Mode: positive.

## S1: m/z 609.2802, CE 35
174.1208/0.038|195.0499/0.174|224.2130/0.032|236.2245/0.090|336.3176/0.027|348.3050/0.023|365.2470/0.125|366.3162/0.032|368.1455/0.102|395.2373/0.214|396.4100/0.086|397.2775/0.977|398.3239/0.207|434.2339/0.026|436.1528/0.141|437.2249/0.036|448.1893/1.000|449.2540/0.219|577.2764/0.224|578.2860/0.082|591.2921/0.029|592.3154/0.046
Best ion formula, uncertain: C33H41N2O9+. A better scan would help confirm this. Estimated probability 0.72. RT = 1954 s.
Annotated peaks: 449.2540 = C25H37O7+ (loss of C8H4N2O2) | 448.1893 = C30H26NO3+ (loss of C3H15NO6) | 195.0499 = C6H11O7+
Ranked candidates for C33H40N2O9 [M+H]+: Reserpine, COC(=O)C1C2CC3c4[nH]c5cc(OC)ccc5c4CCN3CC2CC(OC(=O)c2cc(OC)c(OC)c(OC)c2)C1OC 30% | Methoserpidine, COC(=O)C1C2CC3c4[nH]c5ccc(OC)cc5c4CCN3CC2CC(OC(=O)c2cc(OC)c(OC)c(OC)c2)C1OC 8% | something else 62%

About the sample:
Source given for the study: Cucurbita maxima
MS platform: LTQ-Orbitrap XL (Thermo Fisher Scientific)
Run details: isolate: KDRI2022_SE67_CM0001; organism: Cucurbita maxima; treatment: boiled; tissue: fruit
Data set: LC-MS analysis of boiled squash
Repository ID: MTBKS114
